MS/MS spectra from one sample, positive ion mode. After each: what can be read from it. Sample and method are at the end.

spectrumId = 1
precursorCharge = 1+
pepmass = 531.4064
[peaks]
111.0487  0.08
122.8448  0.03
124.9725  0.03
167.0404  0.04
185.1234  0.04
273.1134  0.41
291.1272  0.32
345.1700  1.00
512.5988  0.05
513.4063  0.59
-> Best ion formula, uncertain: C30H59O5S+. This scan alone may not settle the call. Some main peaks are unassigned, so the spectrum may be mixed. Observed at 2936 s.

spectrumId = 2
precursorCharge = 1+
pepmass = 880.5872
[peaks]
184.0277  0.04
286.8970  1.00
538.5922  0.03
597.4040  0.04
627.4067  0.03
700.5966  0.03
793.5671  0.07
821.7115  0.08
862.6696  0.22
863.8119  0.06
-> Best ion formula, uncertain: C45H87NO13P+. This ion alone may not settle the call. Some main peaks are unassigned, so the spectrum may be mixed. Observed at 2956 s.

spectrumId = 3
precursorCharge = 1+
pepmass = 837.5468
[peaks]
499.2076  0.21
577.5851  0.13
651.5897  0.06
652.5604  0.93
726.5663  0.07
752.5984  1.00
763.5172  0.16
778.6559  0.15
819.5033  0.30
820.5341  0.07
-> Best ion formula, uncertain: C43H82O13P+. This ion alone may not settle the call. Some main peaks are unassigned, so the spectrum may be mixed. Observed at 2906 s.

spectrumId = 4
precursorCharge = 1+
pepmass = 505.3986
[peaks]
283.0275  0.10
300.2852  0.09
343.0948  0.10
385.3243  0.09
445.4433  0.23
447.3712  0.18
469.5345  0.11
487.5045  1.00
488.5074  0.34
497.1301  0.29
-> Likely siloxane background ion. This scan alone may not settle the call. Observed at 2933 s.

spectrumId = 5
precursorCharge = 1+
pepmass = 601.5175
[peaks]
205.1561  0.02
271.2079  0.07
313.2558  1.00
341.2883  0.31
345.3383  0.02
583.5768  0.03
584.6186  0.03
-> The ion is C39H69O4+. This scan alone may not settle the call. Some main peaks are unassigned, so the spectrum may be mixed. Observed at 2920 s.

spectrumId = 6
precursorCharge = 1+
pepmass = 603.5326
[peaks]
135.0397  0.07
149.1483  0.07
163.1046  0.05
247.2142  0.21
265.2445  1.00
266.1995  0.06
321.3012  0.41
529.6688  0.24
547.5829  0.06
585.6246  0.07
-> The ion is C39H71O4+. This scan alone may not settle the call. Observed at 2946 s.

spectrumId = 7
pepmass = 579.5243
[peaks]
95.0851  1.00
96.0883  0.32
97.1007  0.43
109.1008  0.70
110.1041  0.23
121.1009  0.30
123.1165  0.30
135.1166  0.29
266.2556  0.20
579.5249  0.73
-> Low-mass fragments fit 135.1166 C10H15+, 123.1165 C9H15+, 121.1009 C9H13+, 109.1008 C8H13+, 97.1007 C7H13+, 95.0851 C7H11+. Candidate ion formulas, none certain: C39H67N2O+ (70% of fragment height). Observed at 2913 s.

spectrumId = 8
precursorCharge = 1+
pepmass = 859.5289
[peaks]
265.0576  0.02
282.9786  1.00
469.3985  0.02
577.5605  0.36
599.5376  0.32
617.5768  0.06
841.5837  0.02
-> Best ion formula, uncertain: C43H81NaO13P+. This scan alone may not settle the call. Observed at 2905 s.

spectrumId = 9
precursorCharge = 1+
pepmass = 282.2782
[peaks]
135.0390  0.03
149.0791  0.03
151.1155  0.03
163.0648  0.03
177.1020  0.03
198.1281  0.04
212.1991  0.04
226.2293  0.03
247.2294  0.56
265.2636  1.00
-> The ion is C18H36NO+. This scan alone may not settle the call. Some main peaks are unassigned, so the spectrum may be mixed. Observed at 2937 s.

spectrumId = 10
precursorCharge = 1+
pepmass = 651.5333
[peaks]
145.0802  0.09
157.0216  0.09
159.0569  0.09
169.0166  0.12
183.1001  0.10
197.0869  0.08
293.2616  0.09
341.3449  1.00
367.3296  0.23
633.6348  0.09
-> The ion is C43H71O4+. This scan alone may not settle the call. Some main peaks are unassigned, so the spectrum may be mixed. Observed at 2942 s.

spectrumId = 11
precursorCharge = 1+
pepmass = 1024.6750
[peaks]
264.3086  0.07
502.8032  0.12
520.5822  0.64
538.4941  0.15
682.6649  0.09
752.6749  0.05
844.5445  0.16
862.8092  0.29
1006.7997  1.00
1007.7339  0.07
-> Best ion formula, uncertain: C52H98NO18+. This scan alone may not settle the call. Some main peaks are unassigned, so the spectrum may be mixed. Observed at 2951 s.

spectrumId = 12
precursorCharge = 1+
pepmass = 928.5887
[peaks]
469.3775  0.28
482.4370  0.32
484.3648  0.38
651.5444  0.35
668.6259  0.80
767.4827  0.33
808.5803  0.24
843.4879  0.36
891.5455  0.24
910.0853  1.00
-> Best ion formula, uncertain: C49H87NO13P+. Observed at 2948 s.

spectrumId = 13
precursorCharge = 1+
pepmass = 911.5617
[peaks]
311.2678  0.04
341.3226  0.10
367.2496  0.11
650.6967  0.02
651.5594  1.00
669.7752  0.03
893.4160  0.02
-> Probably PI 38:3, C47H85O13P, as [M+Na]+. This scan alone may not settle the call. Observed at 2953 s.

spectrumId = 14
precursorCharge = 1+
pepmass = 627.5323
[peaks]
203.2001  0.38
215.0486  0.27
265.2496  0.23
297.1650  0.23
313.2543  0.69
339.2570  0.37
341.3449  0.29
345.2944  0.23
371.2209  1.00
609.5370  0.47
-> The ion is C41H71O4+. This scan alone may not settle the call. Observed at 2910 s.

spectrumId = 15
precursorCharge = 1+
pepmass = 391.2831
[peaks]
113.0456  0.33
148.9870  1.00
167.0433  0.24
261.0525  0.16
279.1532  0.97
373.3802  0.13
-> Best ion formula, uncertain: C24H39O4+. Some main peaks are unassigned, so the spectrum may be mixed. Observed at 2935 s.

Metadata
Organism: Homo sapiens
Instrument: LTQ Orbitrap Velos
Sample: time: 3 hours; material: Calu-3 2B4 cells; method: lipidomics, positive mode; treatment: MERS-CoV delta35 mutant infection
Dataset: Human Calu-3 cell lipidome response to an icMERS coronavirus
